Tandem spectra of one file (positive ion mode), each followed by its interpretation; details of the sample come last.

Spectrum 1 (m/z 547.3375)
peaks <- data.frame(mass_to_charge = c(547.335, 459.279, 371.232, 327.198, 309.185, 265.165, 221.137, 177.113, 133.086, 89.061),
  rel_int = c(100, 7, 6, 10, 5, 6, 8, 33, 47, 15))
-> Likely dodecaethylene glycol, OCCOCCOCCOCCOCCOCCOCCOCCOCCOCCOCCOCCO (C24H50O13, [M+H]+). Likely class: Organooxygen compounds. Elutes at 174 s.
Fragment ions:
  m/z 547.335 precursor
  m/z 459.279 C20H43O11+ (*OCCOCCOCCOCCOCCOCCOCCOCCOCCOCCO)
  m/z 371.232 C16H35O9+ (*OCCOCCOCCOCCOCCOCCOCCOCCO)
  m/z 327.198 C14H31O8+ (*OCCOCCOCCOCCOCCOCCOCCO)
  m/z 265.165 C12H25O6+ (*CCOCCOCCOCCOCCOCCO)
  m/z 221.137 C10H21O5+ (*CCOCCOCCOCCOCCO)
  m/z 177.113 C8H17O4+ (*CCOCCOCCOCCO)
  m/z 133.086 C6H13O3+ (*CCOCCOCCO)
  m/z 89.061 C4H9O2+ (*CCOCCO)
Chance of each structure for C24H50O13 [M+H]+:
  82% dodecaethylene glycol, OCCOCCOCCOCCOCCOCCOCCOCCOCCOCCOCCOCCO
  18% not listed

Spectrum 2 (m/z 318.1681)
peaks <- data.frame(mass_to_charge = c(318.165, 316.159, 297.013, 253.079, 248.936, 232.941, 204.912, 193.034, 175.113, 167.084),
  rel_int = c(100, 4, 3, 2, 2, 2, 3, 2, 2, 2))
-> Tentative composition C16H25NNaO4+. Another ion of the same compound would help confirm this. Elutes at 179 s.

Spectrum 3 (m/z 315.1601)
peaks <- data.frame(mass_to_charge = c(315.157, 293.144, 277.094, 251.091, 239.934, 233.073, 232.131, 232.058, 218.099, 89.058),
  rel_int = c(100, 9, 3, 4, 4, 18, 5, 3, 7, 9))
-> Low-mass fragments fit 89.058 C4H9O2+. Possible markers: 89.058 (polyethylene glycol unit). Elutes at 179 s.

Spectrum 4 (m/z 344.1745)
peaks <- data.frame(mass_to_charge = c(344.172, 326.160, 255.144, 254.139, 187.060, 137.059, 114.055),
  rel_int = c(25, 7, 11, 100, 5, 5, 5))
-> Candidate ion formulas, none certain: C15H27N3O4P+, score 0.51. The first would be C15H26N3O4P as [M+H]+. Elutes at 179 s.

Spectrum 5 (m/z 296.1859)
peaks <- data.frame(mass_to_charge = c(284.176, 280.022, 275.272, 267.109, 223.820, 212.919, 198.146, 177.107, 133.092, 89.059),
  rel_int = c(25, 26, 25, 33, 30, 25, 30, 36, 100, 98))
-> Tentative composition C16H26NO4+. Much of the strong signal is not assigned to this ion. Elutes at 179 s.

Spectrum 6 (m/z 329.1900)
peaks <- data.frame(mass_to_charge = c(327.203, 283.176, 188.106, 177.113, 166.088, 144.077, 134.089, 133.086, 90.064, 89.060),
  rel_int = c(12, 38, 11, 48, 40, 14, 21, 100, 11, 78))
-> Tentative composition C19H25N2O3+. This scan alone may not settle the call. Elutes at 182 s.
Fragment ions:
  m/z 188.106 C12H14NO+ (C7H11NO2 lost)

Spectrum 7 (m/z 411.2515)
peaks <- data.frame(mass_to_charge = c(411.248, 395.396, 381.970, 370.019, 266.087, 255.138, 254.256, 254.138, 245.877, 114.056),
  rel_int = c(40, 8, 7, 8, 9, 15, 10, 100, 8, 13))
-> C21H35N2O6+; most likely C21H34N2O6 as [M+H]+. No structure assigned. Likely class: Carboxylic acids and derivatives. This scan alone may not settle the call. Elutes at 182 s.
Fragment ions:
  m/z 411.248 precursor
  m/z 254.138 C13H20NO4+ (C8H15NO2 lost)
  m/z 114.056 C5H8NO2+
Chance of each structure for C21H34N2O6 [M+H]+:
  12% O=C(CCCC(=O)NCC1CCC(C(=O)O)CC1)NCC1CCC(C(=O)O)CC1 (in silico)
  88% not listed

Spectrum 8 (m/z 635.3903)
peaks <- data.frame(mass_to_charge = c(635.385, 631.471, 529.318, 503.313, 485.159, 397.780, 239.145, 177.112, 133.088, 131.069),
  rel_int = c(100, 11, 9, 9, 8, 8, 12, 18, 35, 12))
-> Tentative composition C28H59O15+. Elutes at 183 s.

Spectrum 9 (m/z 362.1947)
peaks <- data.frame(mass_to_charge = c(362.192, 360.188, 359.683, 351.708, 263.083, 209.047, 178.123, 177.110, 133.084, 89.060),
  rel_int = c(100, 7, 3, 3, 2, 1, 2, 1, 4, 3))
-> Low-mass fragments fit 89.060 C4H9O2+. Possible markers: 89.060 (polyethylene glycol unit). Elutes at 187 s.

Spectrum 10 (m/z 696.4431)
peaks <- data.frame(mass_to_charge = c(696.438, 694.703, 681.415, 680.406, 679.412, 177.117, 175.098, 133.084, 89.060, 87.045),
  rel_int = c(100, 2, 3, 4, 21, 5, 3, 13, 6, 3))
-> Likely HO-PEG15-OH, OCCOCCOCCOCCOCCOCCOCCOCCOCCOCCOCCOCCOCCOCCOCCO (C30H62O16, [M+NH4]+). Likely class: Organooxygen compounds. Elutes at 187 s.
Fragment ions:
  m/z 696.438 precursor
  m/z 680.406 C29H62NO16+ (CH4 lost)
  m/z 679.412 C30H63O16+ (NH3 lost)
  m/z 175.098 C8H15O4+
  m/z 133.084 C6H13O3+ (*CCOCCOCCO)
  m/z 89.060 C4H9O2+ (*CCOCCO)
  m/z 87.045 C4H7O2+
Chance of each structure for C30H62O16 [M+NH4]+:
  83% HO-PEG15-OH, OCCOCCOCCOCCOCCOCCOCCOCCOCCOCCOCCOCCOCCOCCOCCO
  17% not listed

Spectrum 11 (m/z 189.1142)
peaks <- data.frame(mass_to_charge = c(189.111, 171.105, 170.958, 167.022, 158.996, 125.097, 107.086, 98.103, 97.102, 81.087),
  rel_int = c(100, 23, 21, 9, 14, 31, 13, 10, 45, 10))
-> C9H17O4+; most likely C9H16O4 as [M+H]+. No structure assigned. Elutes at 188 s.
Fragment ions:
  m/z 189.111 precursor
  m/z 125.097 C8H13O+ (CH2O2 + H2O lost)
  m/z 107.086 C8H11+ (CH6O4 lost)
  m/z 97.102 C7H13+ (C2H4O4 lost)
Chance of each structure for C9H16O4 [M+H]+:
  29% Azelaic acid, O=C(O)CCCCCCCC(=O)O
  71% not listed

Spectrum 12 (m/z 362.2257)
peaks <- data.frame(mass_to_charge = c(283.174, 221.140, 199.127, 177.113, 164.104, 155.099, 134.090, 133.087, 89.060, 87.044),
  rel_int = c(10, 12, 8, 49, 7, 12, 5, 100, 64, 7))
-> Low-mass fragments fit 89.060 C4H9O2+, 87.044 C4H7O2+. Possible markers: 89.060 (polyethylene glycol unit). Elutes at 189 s.

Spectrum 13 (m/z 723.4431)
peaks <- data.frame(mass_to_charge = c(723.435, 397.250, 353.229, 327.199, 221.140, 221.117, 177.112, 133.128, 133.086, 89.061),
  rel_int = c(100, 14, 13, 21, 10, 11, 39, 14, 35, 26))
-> [M+H]+ of C32H66O17; a weak lead is HO-PEG16-OH, OCCOCCOCCOCCOCCOCCOCCOCCOCCOCCOCCOCCOCCOCCOCCOCCO or something close to it. This scan alone may not settle the call. Elutes at 190 s.
Fragment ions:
  m/z 723.435 precursor
  m/z 397.250 C29H33O+
  m/z 221.140 C10H21O5+
  m/z 221.117 C13H17O3+
  m/z 177.112 C8H17O4+
  m/z 133.086 C6H13O3+
  m/z 89.061 C4H9O2+
Chance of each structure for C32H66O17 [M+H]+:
  32% HO-PEG16-OH, OCCOCCOCCOCCOCCOCCOCCOCCOCCOCCOCCOCCOCCOCCOCCOCCO
  68% not listed

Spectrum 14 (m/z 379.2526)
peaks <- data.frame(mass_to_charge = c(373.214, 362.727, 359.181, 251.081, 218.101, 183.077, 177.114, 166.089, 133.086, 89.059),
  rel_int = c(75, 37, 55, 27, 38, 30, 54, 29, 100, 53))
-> Low-mass fragments fit 89.059 C4H9O2+. Possible markers: 89.059 (polyethylene glycol unit). Elutes at 190 s.

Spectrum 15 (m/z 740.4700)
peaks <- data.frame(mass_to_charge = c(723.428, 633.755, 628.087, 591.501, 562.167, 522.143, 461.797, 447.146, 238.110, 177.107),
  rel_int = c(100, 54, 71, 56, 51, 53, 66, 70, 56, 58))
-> Tentative composition C32H70NO17+. This scan alone may not settle the call. Elutes at 191 s.

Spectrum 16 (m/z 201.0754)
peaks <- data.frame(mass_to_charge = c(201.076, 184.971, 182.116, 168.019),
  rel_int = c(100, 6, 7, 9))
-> Likely inorganic or metal-containing ion. This scan alone may not settle the call. Elutes at 192 s.

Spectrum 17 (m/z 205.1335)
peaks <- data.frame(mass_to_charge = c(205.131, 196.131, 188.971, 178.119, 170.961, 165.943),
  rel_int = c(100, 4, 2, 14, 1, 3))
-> Tentative composition C10H18N2NaO+. This scan alone may not settle the call. Elutes at 195 s.
Fragment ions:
  m/z 205.131 precursor
  m/z 178.119 C9H17NNaO+ (HCN lost)

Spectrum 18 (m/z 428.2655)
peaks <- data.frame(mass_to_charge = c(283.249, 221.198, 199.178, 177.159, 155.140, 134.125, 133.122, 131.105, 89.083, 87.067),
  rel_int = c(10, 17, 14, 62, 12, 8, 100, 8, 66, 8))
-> Low-mass fragments fit 133.122 C7H17O2+. Elutes at 200 s.

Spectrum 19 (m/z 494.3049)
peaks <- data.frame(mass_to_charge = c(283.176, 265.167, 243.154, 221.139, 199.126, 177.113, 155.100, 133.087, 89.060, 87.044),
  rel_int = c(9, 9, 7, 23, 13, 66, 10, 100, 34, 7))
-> Low-mass fragments fit 89.060 C4H9O2+, 87.044 C4H7O2+. Possible markers: 89.060 (polyethylene glycol unit). Elutes at 208 s.

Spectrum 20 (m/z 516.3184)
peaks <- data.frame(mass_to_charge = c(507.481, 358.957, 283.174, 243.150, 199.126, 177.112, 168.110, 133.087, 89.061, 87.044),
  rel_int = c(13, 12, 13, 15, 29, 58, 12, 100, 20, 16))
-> Low-mass fragments fit 89.061 C4H9O2+, 87.044 C4H7O2+. Possible markers: 89.061 (polyethylene glycol unit). Elutes at 212 s.

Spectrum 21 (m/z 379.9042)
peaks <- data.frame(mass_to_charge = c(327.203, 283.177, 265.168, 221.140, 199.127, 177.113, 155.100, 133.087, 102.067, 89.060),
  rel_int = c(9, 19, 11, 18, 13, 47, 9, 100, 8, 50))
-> Low-mass fragments fit 89.060 C4H9O2+. Possible markers: 89.060 (polyethylene glycol unit). Elutes at 214 s.

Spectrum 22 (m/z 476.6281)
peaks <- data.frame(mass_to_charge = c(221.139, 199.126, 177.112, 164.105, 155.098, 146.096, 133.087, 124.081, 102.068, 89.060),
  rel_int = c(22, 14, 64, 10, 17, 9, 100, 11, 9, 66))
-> Low-mass fragments fit 89.060 C4H9O2+. Possible markers: 89.060 (polyethylene glycol unit). Elutes at 227 s.

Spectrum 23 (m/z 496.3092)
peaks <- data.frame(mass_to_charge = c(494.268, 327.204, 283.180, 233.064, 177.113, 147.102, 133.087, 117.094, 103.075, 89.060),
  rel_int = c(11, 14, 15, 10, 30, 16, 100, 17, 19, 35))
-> Tentative composition C24H42N5O6+. This spectrum alone may not be enough to confirm it. Elutes at 258 s.
Fragment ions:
  m/z 327.204 C15H27N4O4+ (C9H15NO2 lost)
  m/z 283.180 C13H23N4O3+
  m/z 147.102 C7H15O3+
  m/z 103.075 C5H11O2+

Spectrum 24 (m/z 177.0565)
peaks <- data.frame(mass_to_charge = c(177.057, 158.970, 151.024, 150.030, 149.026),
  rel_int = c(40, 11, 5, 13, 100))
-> Composition C10H9O3+; not identified further. This scan alone may not settle the call. Much of the strong signal is not assigned to this ion. Elutes at 280 s.

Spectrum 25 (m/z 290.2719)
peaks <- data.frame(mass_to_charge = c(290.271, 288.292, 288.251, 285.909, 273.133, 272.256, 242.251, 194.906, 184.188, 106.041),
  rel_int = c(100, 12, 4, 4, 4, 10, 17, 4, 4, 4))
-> Composition C16H36NO3+; not identified further. This scan alone may not settle the call. Elutes at 284 s.

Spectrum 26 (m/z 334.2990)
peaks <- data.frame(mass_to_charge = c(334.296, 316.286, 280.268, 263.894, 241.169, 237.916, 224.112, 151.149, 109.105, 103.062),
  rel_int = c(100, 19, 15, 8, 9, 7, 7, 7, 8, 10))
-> Tentative composition C18H40NO4+. This scan alone may not settle the call. Elutes at 289 s.

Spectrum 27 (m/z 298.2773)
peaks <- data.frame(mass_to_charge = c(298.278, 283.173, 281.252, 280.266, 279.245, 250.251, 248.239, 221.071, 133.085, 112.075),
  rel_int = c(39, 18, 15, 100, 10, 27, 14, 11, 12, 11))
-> Tentative composition C18H36NO2+. Elutes at 290 s.
Fragment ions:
  m/z 298.278 precursor
  m/z 280.266 C18H34NO+ (H2O lost)
  m/z 250.251 C17H32N+ (CH4O2 lost)
  m/z 248.239 C17H30N+ (CH6O2 lost)
  m/z 112.075 C6H10NO+ (C12H26O lost)

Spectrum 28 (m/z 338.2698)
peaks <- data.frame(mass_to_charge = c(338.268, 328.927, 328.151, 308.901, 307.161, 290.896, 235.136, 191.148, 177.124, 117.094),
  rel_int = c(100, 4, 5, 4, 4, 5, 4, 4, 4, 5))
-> Tentative composition C18H37NNaO3+. Another ion of the same compound would help confirm this. Elutes at 290 s.

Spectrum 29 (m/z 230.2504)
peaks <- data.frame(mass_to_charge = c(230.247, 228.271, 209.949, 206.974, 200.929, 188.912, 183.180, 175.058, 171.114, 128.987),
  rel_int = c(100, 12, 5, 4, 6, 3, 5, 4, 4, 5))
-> Tentative composition C14H32NO+. This scan alone may not settle the call. Elutes at 299 s.

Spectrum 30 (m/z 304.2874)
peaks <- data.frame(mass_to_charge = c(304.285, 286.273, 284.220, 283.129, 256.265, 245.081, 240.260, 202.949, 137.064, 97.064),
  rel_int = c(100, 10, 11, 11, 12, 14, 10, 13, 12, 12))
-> Tentative composition C17H38NO3+. This scan alone may not settle the call. Elutes at 300 s.

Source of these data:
Source: Homo sapiens
MS platform: maXis
Preparation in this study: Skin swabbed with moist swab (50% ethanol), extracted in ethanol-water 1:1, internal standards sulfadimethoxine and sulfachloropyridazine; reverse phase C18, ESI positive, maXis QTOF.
Material: facial skin swab
Clinical group: healthy
Method: C18 reverse phase, ESI positive, maXis
Extract: ethanol-water 1:1
Data set: Shiseido skin samples
Accession: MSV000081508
